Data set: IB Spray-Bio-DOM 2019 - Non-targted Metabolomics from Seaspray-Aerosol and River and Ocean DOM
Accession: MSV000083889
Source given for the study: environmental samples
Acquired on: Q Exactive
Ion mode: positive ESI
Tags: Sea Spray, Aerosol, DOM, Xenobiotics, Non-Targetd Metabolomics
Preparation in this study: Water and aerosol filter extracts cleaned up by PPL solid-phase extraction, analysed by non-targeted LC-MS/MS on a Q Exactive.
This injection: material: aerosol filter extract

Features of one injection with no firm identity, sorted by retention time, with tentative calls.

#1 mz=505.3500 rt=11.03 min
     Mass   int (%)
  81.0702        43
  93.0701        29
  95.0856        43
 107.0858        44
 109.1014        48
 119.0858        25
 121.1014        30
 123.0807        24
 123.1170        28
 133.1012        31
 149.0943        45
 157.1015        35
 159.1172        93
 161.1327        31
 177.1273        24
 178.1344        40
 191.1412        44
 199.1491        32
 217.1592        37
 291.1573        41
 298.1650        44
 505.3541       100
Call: Low-mass fragments fit 161.1327 C12H17+, 159.1172 C12H15+, 157.1015 C12H13+, 123.1170 C9H15+, 119.0858 C9H11+, 109.1014 C8H13+, 107.0858 C8H11+, 95.0856 C7H11+, 93.0701 C7H9+, 81.0702 C6H9+.

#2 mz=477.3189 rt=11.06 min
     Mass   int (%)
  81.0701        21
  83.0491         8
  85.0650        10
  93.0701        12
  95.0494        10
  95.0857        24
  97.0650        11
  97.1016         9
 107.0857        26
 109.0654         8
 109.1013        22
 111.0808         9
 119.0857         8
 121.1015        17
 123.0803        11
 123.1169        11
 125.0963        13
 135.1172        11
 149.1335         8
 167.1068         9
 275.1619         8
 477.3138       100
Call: Low-mass fragments fit 167.1068 C10H15O2+, 135.1172 C10H15+, 125.0963 C8H13O+, 123.1169 C9H15+, 119.0857 C9H11+, 111.0808 C7H11O+, 109.1013 C8H13+, 107.0857 C8H11+, 97.1016 C7H13+, 97.0650 C6H9O+, 95.0857 C7H11+, 95.0494 C6H7O+, 93.0701 C7H9+, 85.0650 C5H9O+, 83.0491 C5H7O+, 81.0701 C6H9+.

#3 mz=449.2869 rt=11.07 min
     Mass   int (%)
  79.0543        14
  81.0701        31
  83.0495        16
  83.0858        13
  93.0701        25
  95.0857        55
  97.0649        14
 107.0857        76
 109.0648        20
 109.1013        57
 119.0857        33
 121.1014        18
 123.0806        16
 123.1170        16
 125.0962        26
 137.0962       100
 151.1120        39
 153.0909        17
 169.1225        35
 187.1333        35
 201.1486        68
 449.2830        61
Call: Candidate ion formulas, none certain: C21H41N2O8+ (score 0.18, explains 100%). Low-mass fragments fit 169.1225 C10H17O2+, 151.1120 C10H15O+, 137.0962 C9H13O+, 125.0962 C8H13O+, 123.1170 C9H15+, 119.0857 C9H11+, 109.1013 C8H13+, 109.0648 C7H9O+, 107.0857 C8H11+, 97.0649 C6H9O+, 95.0857 C7H11+, 93.0701 C7H9+, 83.0858 C6H11+, 83.0495 C5H7O+, 81.0701 C6H9+, 79.0543 C6H7+.
